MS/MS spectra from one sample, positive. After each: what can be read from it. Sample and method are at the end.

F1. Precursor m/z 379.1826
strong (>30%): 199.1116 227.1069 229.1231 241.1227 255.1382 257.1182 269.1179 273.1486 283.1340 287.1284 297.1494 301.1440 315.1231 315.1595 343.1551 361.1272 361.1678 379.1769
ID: Reads as calcium adduct ion (CaC16H34NO4Cl+). Retention time: 3.5 min.

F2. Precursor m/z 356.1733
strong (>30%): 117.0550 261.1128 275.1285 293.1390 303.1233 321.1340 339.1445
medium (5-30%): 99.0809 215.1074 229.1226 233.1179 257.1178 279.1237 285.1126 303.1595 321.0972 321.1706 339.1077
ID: Reads as calcium adduct ion (CaC13H32O8+). This scan alone may not settle the call. Retention time: 3.6 min.

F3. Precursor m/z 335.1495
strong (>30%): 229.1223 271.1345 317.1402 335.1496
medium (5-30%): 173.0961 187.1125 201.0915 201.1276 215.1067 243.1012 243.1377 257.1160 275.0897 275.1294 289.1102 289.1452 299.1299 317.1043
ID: Precursor loses H2O to 317.1402, 2 H2O to 299.1299, CH2O2 to 289.1452, CH2O2 + H2O to 271.1345. C18H23O6+; most likely C18H22O6 as [M+H]+. No structure assigned. Retention time: 3.6 min.

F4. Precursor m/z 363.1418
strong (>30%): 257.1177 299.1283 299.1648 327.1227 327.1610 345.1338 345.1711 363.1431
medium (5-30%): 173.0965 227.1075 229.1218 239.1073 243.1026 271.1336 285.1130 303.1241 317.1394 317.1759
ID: Precursor loses H2O to 345.1338, 2 H2O to 327.1227, CH2O2 + H2O to 299.1283. C19H23O7+; most likely C19H22O7 as [M+H]+. No structure assigned. This scan alone may not settle the call. Retention time: 3.8 min.

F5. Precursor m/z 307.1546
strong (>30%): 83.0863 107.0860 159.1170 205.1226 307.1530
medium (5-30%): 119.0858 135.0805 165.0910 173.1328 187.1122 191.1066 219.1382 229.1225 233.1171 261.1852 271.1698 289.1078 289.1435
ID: Tentative composition C15H24NaO5+. Retention time: 3.8 min.

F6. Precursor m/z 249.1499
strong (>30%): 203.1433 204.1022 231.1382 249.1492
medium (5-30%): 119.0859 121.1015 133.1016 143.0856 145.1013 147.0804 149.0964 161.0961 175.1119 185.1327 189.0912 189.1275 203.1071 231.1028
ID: C15H21O3+; most likely C15H20O3 as [M+H]+. No structure assigned. Retention time: 3.8 min.

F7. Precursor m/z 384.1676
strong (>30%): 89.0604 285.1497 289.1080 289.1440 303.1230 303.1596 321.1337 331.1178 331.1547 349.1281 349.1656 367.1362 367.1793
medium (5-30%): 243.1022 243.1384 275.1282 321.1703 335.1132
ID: Likely metal adduct ion. Retention time: 3.8 min.

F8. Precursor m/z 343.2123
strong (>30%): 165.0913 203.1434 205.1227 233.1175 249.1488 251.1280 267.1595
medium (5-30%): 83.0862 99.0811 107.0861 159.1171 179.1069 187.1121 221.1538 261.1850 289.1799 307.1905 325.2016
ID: Tentative composition C18H31O6+. Retention time: 3.8 min.

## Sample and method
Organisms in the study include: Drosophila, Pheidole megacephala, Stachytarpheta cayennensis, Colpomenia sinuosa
Acquired on: Q Exactive
Sample: latitude and longitude as deposited: 21.59 N, 157.96 W; extract: methanol (100%); method: C18 reverse phase, positive mode, Q Exactive; material: seawater dissolved organic matter
Data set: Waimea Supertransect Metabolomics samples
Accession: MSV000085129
